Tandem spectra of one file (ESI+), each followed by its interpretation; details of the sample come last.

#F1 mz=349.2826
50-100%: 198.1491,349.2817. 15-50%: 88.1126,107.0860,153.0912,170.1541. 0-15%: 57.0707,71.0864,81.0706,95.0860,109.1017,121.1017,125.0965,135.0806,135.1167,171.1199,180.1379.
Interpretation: Small ions: 135.0806 C9H11O+, 125.0965 C8H13O+, 109.1017 C8H13+, 107.0860 C8H11+, 95.0860 C7H11+, 88.1126 C5H14N+, 81.0706 C6H9+. Retention 289 s.

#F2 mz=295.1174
50-100%: 133.0650 [C9H9O+]. 15-50%: 57.0707 [C4H9+],69.0706 [C5H9+],85.0290 [C4H5O2+],101.0238 [C4H5O3+],197.0730,221.1173 [C13H17O3+]. 0-15%: 81.0705 [C6H9+],83.0862 [C6H11+],95.0861 [C7H11+],97.0289 [C5H5O2+],107.0860 [C8H11+],109.1016 [C8H13+],115.0756 [C6H11O2+],121.1014 [C9H13+],139.1118 [C9H15O+],149.0235 [C8H5O3+],175.1120 [C12H15O+],193.1226 [C12H17O2+],199.0696,203.1068 [C13H15O2+],277.2159.
Interpretation: Ion formula probably C15H19O6+. Confidence 0.76. Retention 244 s.

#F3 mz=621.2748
50-100%: 69.0342 [C4H5O+],155.0703 [C8H11O3+]. 15-50%: 73.0292 [C3H5O2+],87.0446 [C4H7O2+]. 0-15%: 80.9486,89.0603 [C4H9O2+],98.1065,173.0810 [C8H13O4+].
Interpretation: Likely CC(O)CC(=O)OC(C)CC(=O)OC(C)CC(=O)OC(C)CC(=O)OC(C)CC(=O)OC(C)CC(=O)OC(C)CC(=O)O (C28H44O15, [M+H]+). Confidence 0.73. Retention 226 s.
Ranked candidates for C28H44O15 [M+H]+: CC(O)CC(=O)OC(C)CC(=O)OC(C)CC(=O)OC(C)CC(=O)OC(C)CC(=O)OC(C)CC(=O)OC(C)CC(=O)O 0.73 | other 0.27

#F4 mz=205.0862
50-100%: 149.0234 [C8H5O3+]. 15-50%: 131.9744. 0-15%: 57.0707 [C4H9+],113.9640,150.0267,154.9902.
Interpretation: [M+H-H2O]+ of C12H14O4; probably Monobutyl phthalate, CCCCOC(=O)c1ccccc1C(=O)O or a near isomer. Likely class: Benzene and substituted derivatives. Confidence 0.83. Retention 293 s.
Ranked candidates for C12H14O4 [M+H-H2O]+: Monobutyl phthalate, CCCCOC(=O)c1ccccc1C(=O)O 0.48 | other 0.52

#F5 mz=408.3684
50-100%: 89.0603. 15-50%: 57.0707 [C4H9+],71.0863 [C5H11+],85.1017 [C6H13+],133.0860,361.3268. 0-15%: 90.0634,97.1016 [C7H13+],99.1171 [C7H15+],107.0705 [C4H11O3+],149.0233,151.0757,181.0004,195.1227 [C8H19O5+],330.0097.
Interpretation: Tentatively 2-[2-[2-(2-tetradecoxyethoxy)ethoxy]ethoxy]ethanol, CCCCCCCCCCCCCCOCCOCCOCCOCCO or a related isomer (C22H46O5, [M+NH4]+). Likely class: Organooxygen compounds. Confidence 0.54. Retention 317 s.
Ranked candidates for C22H46O5 [M+NH4]+: 2-[2-[2-(2-tetradecoxyethoxy)ethoxy]ethoxy]ethanol, CCCCCCCCCCCCCCOCCOCCOCCOCCO 0.54 | other 0.46

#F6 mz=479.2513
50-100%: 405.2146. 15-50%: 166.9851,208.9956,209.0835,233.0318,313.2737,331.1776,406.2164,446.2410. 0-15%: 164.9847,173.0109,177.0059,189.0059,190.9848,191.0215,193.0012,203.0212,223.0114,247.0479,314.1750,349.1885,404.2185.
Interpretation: Not annotated. Retention 354 s.

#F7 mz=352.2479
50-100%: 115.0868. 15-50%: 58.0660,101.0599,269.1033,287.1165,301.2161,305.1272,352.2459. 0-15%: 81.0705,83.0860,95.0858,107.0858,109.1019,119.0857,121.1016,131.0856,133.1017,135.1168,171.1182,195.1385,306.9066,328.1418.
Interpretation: Ion formula probably C20H34NO4+. Retention 214 s.

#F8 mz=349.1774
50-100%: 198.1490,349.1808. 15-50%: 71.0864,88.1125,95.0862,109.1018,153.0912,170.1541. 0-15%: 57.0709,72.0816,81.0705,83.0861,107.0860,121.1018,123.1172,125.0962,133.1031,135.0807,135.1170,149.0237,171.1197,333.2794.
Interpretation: Small ions: 135.1170 C10H15+, 135.0807 C9H11O+, 125.0962 C8H13O+, 123.1172 C9H15+, 121.1018 C9H13+, 109.1018 C8H13+, 107.0860 C8H11+, 95.0862 C7H11+, 88.1125 C5H14N+, 83.0861 C6H11+, 81.0705 C6H9+, 72.0816 C4H10N+, 71.0864 C5H11+. Retention 291 s.

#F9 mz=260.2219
50-100%: 116.0708 [C5H10NO2+],260.2220 [C14H30NO3+ precursor]. 15-50%: 102.0553 [C4H8NO2+]. 0-15%: 214.2163 [C13H28NO+],242.2115 [C14H28NO2+].
Interpretation: [M+H]+ of C14H29NO3; probably CCCCCCCCCCNC(C(=O)O)C(C)O or a near isomer. Confidence 0.76. Retention 210 s.
Ranked candidates for C14H29NO3 [M+H]+: CCCCCCCCCCNC(C(=O)O)C(C)O 0.76 | other 0.24

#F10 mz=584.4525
50-100%: 340.3210 [C21H42NO2+]. 15-50%: 123.1171 [C9H15+],283.2633 [C18H35O2+],341.3256. 0-15%: 80.9485,81.0704 [C6H9+],89.0602,95.0861 [C7H11+],98.1083,102.0916 [C5H12NO+],105.0703 [C8H9+],115.0869,133.0858,145.0497 [C6H9O4+],357.1464,366.3361.
Interpretation: C33H62NO7+; most likely C33H61NO7 as [M+H]+. No structure assigned. Likely class: Fatty Acyls. Confidence 0.90. Retention 272 s.
Ranked candidates for C33H61NO7 [M+H]+: CCCCCCCCCCCCCCCC(=O)OCCN1C(C)(C)CC(OC(=O)CCC(=O)OCCO)CC1(C)C (in silico) 0.19 | other 0.81

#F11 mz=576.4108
50-100%: 89.0603 [C4H9O2+],133.0862 [C6H13O3+]. 15-50%: 57.0708 [C4H9+],121.0651 [C8H9O+],165.0912 [C10H13O2+],233.1902 [C16H25O+],277.2165 [C18H29O2+]. 0-15%: 73.0292 [C3H5O2+],87.0447 [C4H7O2+],104.1075,107.0707 [C4H11O3+],130.0866,131.0706 [C6H11O3+],147.0806 [C10H11O+],177.1125 [C8H17O4+],209.1173 [C12H17O3+],278.2204.
Interpretation: [M+NH4]+ of C30H54O9; best candidate, uncertain: Anapoe-X-114, CC(C)(C)CC(C)(C)c1ccc(OCCOCCOCCOCCOCCOCCOCCOCCO)cc1. Confidence 0.52. Retention 275 s.
Ranked candidates for C30H54O9 [M+NH4]+: Anapoe-X-114, CC(C)(C)CC(C)(C)c1ccc(OCCOCCOCCOCCOCCOCCOCCOCCO)cc1 0.52 | CCCCCCCCc1ccc(OCCOCCOCCOCCOCCOCCOCCOCCO)cc1 0.11 | other 0.37

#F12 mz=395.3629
50-100%: 197.2015 [C12H25N2+],295.2830,377.3529 [C24H45N2O+],395.3636 [C24H47N2O2+ precursor]. 15-50%: 119.0859 [C9H11+],378.3562. 0-15%: 80.9485,81.0707 [C6H9+],95.0862 [C7H11+],109.1015 [C8H13+],117.0704 [C9H9+],123.1175 [C9H15+],127.0870 [C6H11N2O+],135.0809 [C9H11O+],135.1170 [C10H15+],180.1752 [C12H22N+],198.2040,294.2798 [C19H36NO+],296.2858,303.2683 [C21H35O+],331.2630,334.2725.
Interpretation: Ion formula probably C24H47N2O2+. Confidence 0.86. Retention 246 s.

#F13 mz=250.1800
50-100%: 194.1177 [C11H16NO2+]. 15-50%: 81.0705 [C6H9+],95.0860 [C7H11+],98.9846,109.1015 [C8H13+],121.1015 [C9H13+],147.1169 [C11H15+],250.1798 [C15H24NO2+ precursor]. 0-15%: 57.0707 [C4H9+],59.0500 [C3H7O+],71.0499 [C4H7O+],93.0704 [C7H9+],97.0653 [C6H9O+],107.0859 [C8H11+],119.0859 [C9H11+],123.0807 [C8H11O+],133.1013 [C10H13+],135.1169 [C10H15+],149.1327 [C11H17+],161.1324 [C12H17+],195.1211,215.1796.
Interpretation: C15H24NO2+; most likely C15H23NO2 as [M+H]+. No structure assigned. Confidence 0.78. Retention 258 s.

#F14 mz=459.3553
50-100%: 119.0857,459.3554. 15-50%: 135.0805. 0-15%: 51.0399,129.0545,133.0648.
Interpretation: Small ions: 119.0857 C9H11+. Tentative formulas, best first: C23H47N4O5+ (score 0.09, explains 92%). Retention 259 s.

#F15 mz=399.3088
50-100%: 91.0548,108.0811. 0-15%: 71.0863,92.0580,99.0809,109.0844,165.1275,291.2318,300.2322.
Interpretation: C26H40NO2+; most likely C26H39NO2 as [M+H]+. No structure assigned. Likely class: Fatty Acyls. The selected precursor is its M+1 isotope peak. Confidence 0.86. Retention 346 s.

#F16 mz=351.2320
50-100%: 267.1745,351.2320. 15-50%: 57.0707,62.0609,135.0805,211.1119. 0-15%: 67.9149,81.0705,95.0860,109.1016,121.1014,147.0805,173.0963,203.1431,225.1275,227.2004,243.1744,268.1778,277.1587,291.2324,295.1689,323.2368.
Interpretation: Small ions: 121.1014 C9H13+, 109.1016 C8H13+, 95.0860 C7H11+, 81.0705 C6H9+, 62.0609 C2H8NO+, 57.0707 C4H9+. Retention 292 s.

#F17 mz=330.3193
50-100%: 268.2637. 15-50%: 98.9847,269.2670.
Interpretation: C19H41N2O2+; most likely C19H40N2O2 as [M+H]+. No structure assigned. Likely class: Fatty Acyls. The selected precursor is its M+1 isotope peak. Confidence 0.80. Retention 241 s.

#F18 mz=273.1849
50-100%: 255.1745 [C18H23O+],273.1863 [C18H25O2+ precursor]. 0-15%: 57.0708 [C4H9+],62.0609,155.9749,194.9742,200.9849,212.9845,251.0371,254.2483,256.1778.
Interpretation: C18H25O2+; most likely C18H24O2 as [M+H]+. No structure assigned. Confidence 0.79. Retention 283 s.

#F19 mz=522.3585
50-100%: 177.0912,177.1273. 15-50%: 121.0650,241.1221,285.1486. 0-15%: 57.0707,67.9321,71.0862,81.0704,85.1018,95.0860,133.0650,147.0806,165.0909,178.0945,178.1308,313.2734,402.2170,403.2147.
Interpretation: Tentative formulas, best first: C33H48NO4+ (score 0.67, explains 79%). If C33H48NO4+: assigned ions: 313.2734 C19H37O3+, 285.1486 C18H21O3+, 241.1221 C16H17O2+, 177.1273 C12H17O+, 177.0912 C11H13O2+, 165.0909 C10H13O2+, 147.0806 C10H11O+, 133.0650 C9H9O+, 121.0650 C8H9O+, 95.0860 C7H11+, 85.1018 C6H13+, 81.0704 C6H9+, 71.0862 C5H11+, 57.0707 C4H9+. Retention 352 s.

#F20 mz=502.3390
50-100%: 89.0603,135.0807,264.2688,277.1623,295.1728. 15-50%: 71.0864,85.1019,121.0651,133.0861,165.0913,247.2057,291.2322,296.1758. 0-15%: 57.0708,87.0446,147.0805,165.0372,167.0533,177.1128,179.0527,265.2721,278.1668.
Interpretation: Small ions: 135.0807 C9H11O+, 133.0861 C6H13O3+, 121.0651 C8H9O+, 89.0603 C4H9O2+, 87.0446 C4H7O2+, 85.1019 C6H13+, 71.0864 C5H11+. Retention 297 s.

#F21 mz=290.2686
50-100%: 290.2694 [C16H36NO3+ precursor]. 15-50%: 242.2479 [C15H32NO+]. 0-15%: 56.0504 [C3H6N+],57.0707 [C4H9+],58.0660 [C3H8N+],64.9975,71.0863 [C5H11+],74.0608 [C3H8NO+],86.0608 [C4H8NO+],88.0763 [C4H10NO+],98.9846,102.0555 [C4H8NO2+],106.0867 [C4H12NO2+],116.0709 [C5H10NO2+],117.0747,118.0865 [C5H12NO2+],122.0814 [C4H12NO3+],125.0001,143.0343,162.9734,243.2510,272.2594 [C16H34NO2+].
Interpretation: C16H36NO3+; most likely C16H35NO3 as [M+H]+. No structure assigned. Likely class: Organonitrogen compounds. Confidence 0.87. Retention 225 s.
Ranked candidates for C16H35NO3 [M+H]+: N,N-bis(2-hydroxyethyl)dodecan-1-amine oxide, CCCCCCCCCCCC[N+]([O-])(CCO)CCO 0.49 | other 0.51

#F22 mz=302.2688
50-100%: 240.2321 [C15H30NO+],256.2636 [C16H34NO+],302.2704 [C17H36NO3+ precursor]. 15-50%: 57.0707 [C4H9+],72.0816 [C4H10N+],74.0608 [C3H8NO+],81.0706 [C6H9+],83.0860 [C6H11+],95.0862 [C7H11+],97.1015 [C7H13+],102.0552 [C4H8NO2+],109.1017 [C8H13+],119.0856 [C9H11+],120.0659 [C4H10NO3+],121.1016 [C9H13+],133.1013 [C10H13+],135.1171 [C10H15+],212.2370,263.0941,283.1693. 0-15%: 107.0857 [C8H11+],147.1165 [C11H15+].
Interpretation: Ion formula probably C17H36NO3+. Confidence 0.88. Retention 233 s.

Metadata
Source: Mus musculus
Instrument: Q Exactive Plus
Sample: treatment: imidacloprid; strain: Neuro-2a; material: cells
Project: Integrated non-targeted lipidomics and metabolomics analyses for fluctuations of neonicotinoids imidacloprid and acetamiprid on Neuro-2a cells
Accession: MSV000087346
